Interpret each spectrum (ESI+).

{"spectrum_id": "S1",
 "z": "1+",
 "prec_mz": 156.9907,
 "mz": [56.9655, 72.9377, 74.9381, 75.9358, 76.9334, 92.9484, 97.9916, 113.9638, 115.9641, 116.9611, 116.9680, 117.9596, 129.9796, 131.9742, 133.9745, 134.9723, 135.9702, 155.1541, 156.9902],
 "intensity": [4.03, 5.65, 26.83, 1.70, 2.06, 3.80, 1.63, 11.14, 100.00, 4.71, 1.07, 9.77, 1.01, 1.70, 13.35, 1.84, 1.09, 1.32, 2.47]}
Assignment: Reads as inorganic or metal-containing ion. Estimated probability 0.80. Observed at 49.8 min.

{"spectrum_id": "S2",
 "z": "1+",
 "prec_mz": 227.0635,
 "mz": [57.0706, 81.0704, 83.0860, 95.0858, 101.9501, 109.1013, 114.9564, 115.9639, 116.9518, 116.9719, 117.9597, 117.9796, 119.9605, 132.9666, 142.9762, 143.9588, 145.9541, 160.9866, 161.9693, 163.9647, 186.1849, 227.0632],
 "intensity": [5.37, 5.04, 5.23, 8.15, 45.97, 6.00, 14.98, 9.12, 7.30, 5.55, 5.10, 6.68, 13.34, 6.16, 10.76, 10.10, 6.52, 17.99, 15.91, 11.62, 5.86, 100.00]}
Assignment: Formula: undetermined. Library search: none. Observed at 49.7 min.

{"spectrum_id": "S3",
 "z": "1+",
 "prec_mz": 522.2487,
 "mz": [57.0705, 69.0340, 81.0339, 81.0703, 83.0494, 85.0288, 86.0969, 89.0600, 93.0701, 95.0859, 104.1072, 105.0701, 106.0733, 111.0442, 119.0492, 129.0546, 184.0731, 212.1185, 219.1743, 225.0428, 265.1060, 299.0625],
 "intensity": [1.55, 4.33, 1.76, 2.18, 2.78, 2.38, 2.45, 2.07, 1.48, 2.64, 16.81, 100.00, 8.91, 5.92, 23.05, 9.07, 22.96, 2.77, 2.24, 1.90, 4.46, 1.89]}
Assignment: Low-mass fragments fit 129.0546 C6H9O3+, 111.0442 C6H7O2+, 105.0701 C8H9+, 104.1072 C5H14NO+. Formula: undetermined. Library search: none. Observed at 49.7 min.

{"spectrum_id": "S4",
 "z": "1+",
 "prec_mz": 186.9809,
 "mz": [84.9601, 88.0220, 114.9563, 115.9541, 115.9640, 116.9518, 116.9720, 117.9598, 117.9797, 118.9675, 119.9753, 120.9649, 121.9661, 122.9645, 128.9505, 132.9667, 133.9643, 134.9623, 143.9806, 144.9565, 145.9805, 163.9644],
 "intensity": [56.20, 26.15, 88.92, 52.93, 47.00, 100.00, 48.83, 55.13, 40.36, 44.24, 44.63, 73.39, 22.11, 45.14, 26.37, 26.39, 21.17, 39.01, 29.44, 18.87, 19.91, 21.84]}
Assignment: Reads as inorganic or metal-containing ion. Estimated probability 0.80. Observed at 49.7 min.

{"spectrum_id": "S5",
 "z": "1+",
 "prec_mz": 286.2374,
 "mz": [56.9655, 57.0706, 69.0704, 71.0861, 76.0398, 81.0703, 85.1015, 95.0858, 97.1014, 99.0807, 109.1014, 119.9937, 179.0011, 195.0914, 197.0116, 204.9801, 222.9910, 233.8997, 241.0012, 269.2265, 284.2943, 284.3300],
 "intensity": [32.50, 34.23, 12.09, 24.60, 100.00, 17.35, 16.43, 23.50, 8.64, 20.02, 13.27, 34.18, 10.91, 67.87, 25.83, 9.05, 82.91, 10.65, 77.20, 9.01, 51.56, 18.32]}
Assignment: [M+H]+ of C16H31NO3; a weak lead is Gly-C14:0, CCCCCCCCCCCCCC(=O)NCC(=O)O or something close to it. Some main peaks are unassigned, so the spectrum may be mixed. Observed at 49.7 min.

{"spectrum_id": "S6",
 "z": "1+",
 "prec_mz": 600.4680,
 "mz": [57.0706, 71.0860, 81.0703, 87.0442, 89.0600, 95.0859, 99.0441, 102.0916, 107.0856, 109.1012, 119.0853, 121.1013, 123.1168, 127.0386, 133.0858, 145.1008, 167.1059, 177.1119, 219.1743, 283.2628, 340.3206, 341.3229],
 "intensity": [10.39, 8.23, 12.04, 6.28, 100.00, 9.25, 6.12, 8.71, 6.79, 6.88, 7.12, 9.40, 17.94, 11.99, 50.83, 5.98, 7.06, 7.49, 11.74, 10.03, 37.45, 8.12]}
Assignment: Likely Polidocanol, CCCCCCCCCCCCOCCOCCOCCOCCOCCOCCOCCOCCOCCO or a close isomer (C30H62O10, [M+NH4]+). Estimated probability 0.77. Observed at 49.7 min.
Annotated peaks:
- m/z 283.2628 C18H35O2+
- m/z 219.1743 C15H23O+
- m/z 177.1119 C8H17O4+
- m/z 167.1059 C10H15O2+
- m/z 145.1008 C11H13+
- m/z 133.0858 C6H13O3+
- m/z 127.0386 C6H7O3+
- m/z 123.1168 C9H15+
- m/z 121.1013 C9H13+
- m/z 119.0853 C9H11+
- m/z 109.1012 C8H13+
- m/z 107.0856 C8H11+
- m/z 99.0441 C5H7O2+
- m/z 95.0859 C7H11+
- m/z 89.0600 C4H9O2+
- m/z 87.0442 C4H7O2+
- m/z 81.0703 C6H9+
- m/z 71.0860 C5H11+
- m/z 57.0706 C4H9+
Structure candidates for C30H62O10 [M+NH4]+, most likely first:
- Polidocanol, CCCCCCCCCCCCOCCOCCOCCOCCOCCOCCOCCOCCOCCO, p=77%
- CCCCCCCCCCCCC(O)COCCOCCOCCOCCOCCOCCOCCOCCO, p=4%
- none of these, p=19%

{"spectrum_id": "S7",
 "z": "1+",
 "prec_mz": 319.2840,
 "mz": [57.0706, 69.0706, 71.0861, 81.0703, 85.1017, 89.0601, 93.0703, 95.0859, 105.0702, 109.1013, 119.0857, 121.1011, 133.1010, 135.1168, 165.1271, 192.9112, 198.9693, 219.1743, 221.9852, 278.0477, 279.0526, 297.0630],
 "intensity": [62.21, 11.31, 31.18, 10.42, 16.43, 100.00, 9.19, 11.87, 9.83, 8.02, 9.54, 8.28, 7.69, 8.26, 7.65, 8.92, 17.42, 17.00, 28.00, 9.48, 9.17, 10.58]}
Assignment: Likely Triethylene Glycol Monododecyl Ether, CCCCCCCCCCCCOCCOCCOCCO or a close isomer (C18H38O4, [M+H]+). Likely class: Organooxygen compounds. Estimated probability 0.85. Observed at 49.7 min.
Annotated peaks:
- m/z 165.1271 C11H17O+
- m/z 135.1168 C10H15+
- m/z 133.1010 C10H13+
- m/z 121.1011 C9H13+
- m/z 119.0857 C9H11+
- m/z 109.1013 C8H13+
- m/z 105.0702 C8H9+
- m/z 95.0859 C7H11+
- m/z 93.0703 C7H9+
- m/z 85.1017 C6H13+
- m/z 81.0703 C6H9+
- m/z 71.0861 C5H11+
- m/z 69.0706 C5H9+
- m/z 57.0706 C4H9+
Structure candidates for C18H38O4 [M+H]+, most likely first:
- Triethylene Glycol Monododecyl Ether, CCCCCCCCCCCCOCCOCCOCCO, p=37%
- none of these, p=63%

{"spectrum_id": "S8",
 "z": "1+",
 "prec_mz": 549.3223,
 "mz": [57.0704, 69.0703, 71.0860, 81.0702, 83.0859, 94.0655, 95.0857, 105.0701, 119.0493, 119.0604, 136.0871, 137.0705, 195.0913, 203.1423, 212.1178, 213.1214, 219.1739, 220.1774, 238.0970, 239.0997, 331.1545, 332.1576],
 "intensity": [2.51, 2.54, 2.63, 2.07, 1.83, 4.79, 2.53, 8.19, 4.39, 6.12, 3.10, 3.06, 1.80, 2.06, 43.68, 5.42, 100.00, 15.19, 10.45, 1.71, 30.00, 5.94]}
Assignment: Low-mass fragments fit 119.0604 C7H7N2+, 105.0701 C8H9+. Formula: undetermined. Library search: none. Observed at 49.7 min.

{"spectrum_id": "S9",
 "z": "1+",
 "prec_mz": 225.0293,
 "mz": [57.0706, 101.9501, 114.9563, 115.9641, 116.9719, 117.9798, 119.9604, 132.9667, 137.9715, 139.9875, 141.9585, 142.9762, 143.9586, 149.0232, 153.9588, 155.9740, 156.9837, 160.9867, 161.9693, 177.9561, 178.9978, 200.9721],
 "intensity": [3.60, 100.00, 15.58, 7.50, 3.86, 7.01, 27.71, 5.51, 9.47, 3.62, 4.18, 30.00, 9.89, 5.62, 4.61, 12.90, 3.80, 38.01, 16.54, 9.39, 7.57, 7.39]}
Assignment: Reads as inorganic or metal-containing ion. Estimated probability 0.80. Observed at 49.7 min.

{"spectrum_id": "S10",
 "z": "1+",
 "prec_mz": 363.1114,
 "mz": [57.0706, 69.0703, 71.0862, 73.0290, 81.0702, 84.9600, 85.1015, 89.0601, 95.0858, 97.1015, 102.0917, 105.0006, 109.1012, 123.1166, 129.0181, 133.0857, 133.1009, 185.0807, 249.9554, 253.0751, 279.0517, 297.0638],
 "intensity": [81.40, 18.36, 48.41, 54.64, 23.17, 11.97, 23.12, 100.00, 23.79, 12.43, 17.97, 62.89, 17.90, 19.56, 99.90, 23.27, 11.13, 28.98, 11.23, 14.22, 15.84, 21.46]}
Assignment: Low-mass fragments fit 133.1009 C10H13+, 133.0857 C6H13O3+, 129.0181 C5H5O4+, 123.1166 C9H15+, 109.1012 C8H13+, 102.0917 C5H12NO+, 97.1015 C7H13+, 95.0858 C7H11+, 89.0601 C4H9O2+, 85.1015 C6H13+, 81.0702 C6H9+, 73.0290 C3H5O2+, 69.0703 C5H9+. Formula: undetermined. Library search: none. Observed at 49.8 min.

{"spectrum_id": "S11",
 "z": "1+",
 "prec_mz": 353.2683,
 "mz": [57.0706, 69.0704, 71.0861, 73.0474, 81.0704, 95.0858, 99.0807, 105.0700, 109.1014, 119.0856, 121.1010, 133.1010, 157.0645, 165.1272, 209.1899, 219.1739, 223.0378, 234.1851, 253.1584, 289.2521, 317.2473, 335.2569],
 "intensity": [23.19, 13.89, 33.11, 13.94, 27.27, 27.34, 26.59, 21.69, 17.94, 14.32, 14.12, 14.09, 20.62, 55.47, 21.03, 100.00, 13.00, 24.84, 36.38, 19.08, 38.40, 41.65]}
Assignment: Ion C21H37O4+, likely [M+H]+ of C21H36O4; structure open. Estimated probability 0.87. Observed at 49.7 min.
Annotated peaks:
- m/z 317.2473 C21H33O2+
- m/z 289.2521 C20H33O+
- m/z 219.1739 C15H23O+
- m/z 209.1899 C14H25O+
- m/z 165.1272 C11H17O+
- m/z 157.0645 C11H9O+
- m/z 133.1010 C10H13+
- m/z 121.1010 C9H13+
- m/z 119.0856 C9H11+
- m/z 109.1014 C8H13+
- m/z 105.0700 C8H9+
- m/z 99.0807 C6H11O+
- m/z 95.0858 C7H11+
- m/z 81.0704 C6H9+
- m/z 71.0861 C5H11+
- m/z 69.0704 C5H9+
- m/z 57.0706 C4H9+

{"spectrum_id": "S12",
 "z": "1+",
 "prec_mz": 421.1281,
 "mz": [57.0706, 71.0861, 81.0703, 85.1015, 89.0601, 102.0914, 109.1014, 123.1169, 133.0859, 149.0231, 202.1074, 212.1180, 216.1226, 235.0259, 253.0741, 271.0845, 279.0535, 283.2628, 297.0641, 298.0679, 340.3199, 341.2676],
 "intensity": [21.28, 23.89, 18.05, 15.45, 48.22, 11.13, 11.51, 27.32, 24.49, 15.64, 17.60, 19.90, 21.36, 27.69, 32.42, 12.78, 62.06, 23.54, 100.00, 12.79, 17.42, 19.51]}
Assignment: Low-mass fragments fit 149.0231 C8H5O3+, 133.0859 C6H13O3+, 123.1169 C9H15+, 109.1014 C8H13+, 102.0914 C5H12NO+, 89.0601 C4H9O2+, 85.1015 C6H13+, 81.0703 C6H9+, 71.0861 C5H11+. Formula: undetermined. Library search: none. Observed at 49.7 min.

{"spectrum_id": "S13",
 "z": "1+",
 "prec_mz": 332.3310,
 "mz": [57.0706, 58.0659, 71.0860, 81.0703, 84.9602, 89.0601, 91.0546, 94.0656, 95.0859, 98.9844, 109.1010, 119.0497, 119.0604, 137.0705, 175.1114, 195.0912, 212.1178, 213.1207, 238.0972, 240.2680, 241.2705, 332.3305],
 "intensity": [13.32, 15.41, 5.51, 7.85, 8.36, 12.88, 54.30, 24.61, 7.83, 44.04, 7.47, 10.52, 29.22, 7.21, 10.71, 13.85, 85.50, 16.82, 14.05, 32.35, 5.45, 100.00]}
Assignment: Best ion formula, uncertain: C23H42N+. Observed at 49.7 min.

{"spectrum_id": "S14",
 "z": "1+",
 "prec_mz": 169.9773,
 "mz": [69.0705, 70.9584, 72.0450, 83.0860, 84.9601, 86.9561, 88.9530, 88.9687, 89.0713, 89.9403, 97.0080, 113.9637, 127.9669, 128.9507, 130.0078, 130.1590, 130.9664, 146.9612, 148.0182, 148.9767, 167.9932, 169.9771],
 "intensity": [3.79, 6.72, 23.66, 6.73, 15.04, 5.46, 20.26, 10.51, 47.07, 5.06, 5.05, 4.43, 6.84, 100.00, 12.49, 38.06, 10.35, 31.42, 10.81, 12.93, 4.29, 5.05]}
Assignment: Reads as inorganic or metal-containing ion. Estimated probability 0.80. Observed at 49.7 min.

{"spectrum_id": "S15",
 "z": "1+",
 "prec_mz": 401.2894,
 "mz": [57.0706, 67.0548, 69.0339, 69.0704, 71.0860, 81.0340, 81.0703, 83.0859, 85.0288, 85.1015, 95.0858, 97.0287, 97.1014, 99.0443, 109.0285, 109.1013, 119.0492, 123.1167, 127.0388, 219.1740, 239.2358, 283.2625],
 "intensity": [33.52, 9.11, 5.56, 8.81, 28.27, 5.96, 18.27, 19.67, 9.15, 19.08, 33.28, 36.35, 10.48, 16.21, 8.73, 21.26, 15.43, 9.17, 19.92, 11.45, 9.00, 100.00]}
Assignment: Ion formula C22H41O6+; adduct and structure open. Estimated probability 1.00. Observed at 49.7 min.
Annotated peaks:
- m/z 219.1740 C15H23O+
- m/z 127.0388 C6H7O3+
- m/z 123.1167 C9H15+
- m/z 119.0492 C8H7O+
- m/z 109.1013 C8H13+
- m/z 109.0285 C6H5O2+
- m/z 99.0443 C5H7O2+
- m/z 97.1014 C7H13+
- m/z 97.0287 C5H5O2+
- m/z 95.0858 C7H11+
- m/z 85.1015 C6H13+
- m/z 85.0288 C4H5O2+
- m/z 83.0859 C6H11+
- m/z 81.0703 C6H9+
- m/z 81.0340 C5H5O+
- m/z 71.0860 C5H11+
- m/z 69.0704 C5H9+
- m/z 69.0339 C4H5O+
- m/z 67.0548 C5H7+
- m/z 57.0706 C4H9+

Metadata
Organism: Nelumbo nucifera
Instrument: Q Exactive
Study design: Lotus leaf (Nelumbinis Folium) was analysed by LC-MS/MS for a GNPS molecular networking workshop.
Method: Q Exactive
Material: leaf
Study: Workshop molecular network
Repository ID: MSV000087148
